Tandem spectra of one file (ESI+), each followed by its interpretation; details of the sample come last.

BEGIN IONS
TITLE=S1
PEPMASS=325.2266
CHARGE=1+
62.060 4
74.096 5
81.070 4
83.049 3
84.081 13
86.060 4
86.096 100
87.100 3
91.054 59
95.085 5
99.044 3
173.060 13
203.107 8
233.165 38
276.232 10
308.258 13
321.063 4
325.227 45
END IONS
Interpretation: [M]+ of C21H29N2O, probably Denatonium, CC[N+](CC)(CC(=O)Nc1c(C)cccc1C)Cc1ccccc1. Likely class: Carboxylic acids and derivatives. RT 4.3 min.
Ranked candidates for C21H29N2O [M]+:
- Denatonium, CC[N+](CC)(CC(=O)Nc1c(C)cccc1C)Cc1ccccc1: 0.86
- not listed: 0.14
Fragment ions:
- 62.060: C2H8NO+
- 74.096: C4H12N+
- 84.081: C5H10N+
- 86.096: C5H12N+
- 91.054: C7H7+ benzyl/tropylium
- 95.085: C7H11+
- 233.165: C14H21N2O+ (loss of C7H8)
- 325.227: C21H29N2O+ (precursor)

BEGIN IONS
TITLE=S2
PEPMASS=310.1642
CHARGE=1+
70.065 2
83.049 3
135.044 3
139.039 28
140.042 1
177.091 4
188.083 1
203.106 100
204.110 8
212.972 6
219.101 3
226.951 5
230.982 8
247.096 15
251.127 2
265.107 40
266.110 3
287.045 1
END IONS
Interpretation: Ion C16H24NO5+, likely [M+NH4]+ of C16H20O5; structure open. RT 4.3 min.
Fragment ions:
- 139.039: C7H7O3+ (loss of C9H17NO2)
- 203.106: C13H15O2+ (loss of C3H9NO3)
- 247.096: C14H15O4+ (loss of C2H9NO)
- 265.107: C14H17O5+ (loss of C2H7N)

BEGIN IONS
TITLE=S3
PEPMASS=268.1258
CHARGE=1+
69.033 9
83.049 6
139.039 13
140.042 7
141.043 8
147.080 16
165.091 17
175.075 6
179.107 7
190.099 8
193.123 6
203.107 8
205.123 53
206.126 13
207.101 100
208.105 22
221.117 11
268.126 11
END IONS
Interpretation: Fragments with one fitting formula: 83.049 C5H7O+, 69.033 C4H5O+. No confident formula. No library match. RT 4.3 min.

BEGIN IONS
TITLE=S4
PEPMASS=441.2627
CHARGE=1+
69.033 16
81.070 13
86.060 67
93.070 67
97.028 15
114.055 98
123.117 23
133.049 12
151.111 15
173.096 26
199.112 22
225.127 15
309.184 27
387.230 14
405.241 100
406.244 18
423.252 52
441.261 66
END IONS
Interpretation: The ion is C27H37O5+. A better scan would help confirm this. RT 4.3 min.
Fragment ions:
- 69.033: C4H5O+
- 81.070: C6H9+
- 93.070: C7H9+
- 97.028: C5H5O2+
- 123.117: C9H15+
- 133.049: C5H9O4+
- 151.111: C10H15O+
- 173.096: C12H13O+
- 199.112: C14H15O+
- 225.127: C16H17O+
- 309.184: C21H25O2+ (loss of C6H12O3)
- 387.230: C27H31O2+ (loss of 3 H2O)
- 405.241: C27H33O3+ (loss of 2 H2O)
- 423.252: C27H35O4+ (loss of H2O)
- 441.261: C27H37O5+ (precursor)

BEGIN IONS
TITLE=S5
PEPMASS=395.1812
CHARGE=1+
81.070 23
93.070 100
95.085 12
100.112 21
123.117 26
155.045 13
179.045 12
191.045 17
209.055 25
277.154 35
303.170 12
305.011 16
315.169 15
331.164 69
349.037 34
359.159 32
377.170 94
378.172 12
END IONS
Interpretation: Mass differences fit H2O to 377.170, CH2O2 + H2O to 331.164. Fragments with one fitting formula: 155.045 C6H7N2O3+, 123.117 C9H15+, 100.112 C6H14N+, 95.085 C7H11+, 93.070 C7H9+, 81.070 C6H9+. Formula candidates: C19H27N2O7+ (87% of fragment height). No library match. RT 4.3 min.

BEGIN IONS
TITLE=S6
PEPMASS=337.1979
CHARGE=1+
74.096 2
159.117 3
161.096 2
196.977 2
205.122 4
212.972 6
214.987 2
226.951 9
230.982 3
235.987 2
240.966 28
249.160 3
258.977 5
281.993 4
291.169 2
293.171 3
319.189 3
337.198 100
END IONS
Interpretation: Best ion formula, uncertain: C15H25N6O3+. A better scan would help confirm this. RT 4.3 min.

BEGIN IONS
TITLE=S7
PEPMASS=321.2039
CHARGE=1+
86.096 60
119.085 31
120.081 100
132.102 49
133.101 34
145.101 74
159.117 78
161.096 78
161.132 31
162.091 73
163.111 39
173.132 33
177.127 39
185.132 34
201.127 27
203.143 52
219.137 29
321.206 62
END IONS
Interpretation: Fragments with one fitting formula: 173.132 C13H17+, 163.111 C11H15O+, 161.132 C12H17+, 159.117 C12H15+, 145.101 C11H13+, 133.101 C10H13+, 132.102 C6H14NO2+, 120.081 C8H10N+, 119.085 C9H11+, 86.096 C5H12N+. Commonly read as 120.081 (phenylalanine immonium), 86.096 (leucine or isoleucine immonium), though other structures fit. No confident formula. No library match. RT 4.3 min.

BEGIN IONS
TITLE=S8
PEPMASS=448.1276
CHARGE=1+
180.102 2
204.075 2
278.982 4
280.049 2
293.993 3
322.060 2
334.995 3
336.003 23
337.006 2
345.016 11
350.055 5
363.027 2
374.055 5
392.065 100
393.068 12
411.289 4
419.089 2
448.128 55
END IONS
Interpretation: Likely metal adduct ion. RT 4.3 min.

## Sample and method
Organism: Alternaria
Instrument: Q Exactive
Study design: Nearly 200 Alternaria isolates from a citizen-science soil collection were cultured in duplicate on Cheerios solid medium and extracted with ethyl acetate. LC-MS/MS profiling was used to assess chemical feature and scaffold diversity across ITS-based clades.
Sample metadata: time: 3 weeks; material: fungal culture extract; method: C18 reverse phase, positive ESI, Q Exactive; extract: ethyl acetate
Data set: Chemical and Genetic Fungal Diversity
Keywords: LCMS, ALTERNARIA
Repository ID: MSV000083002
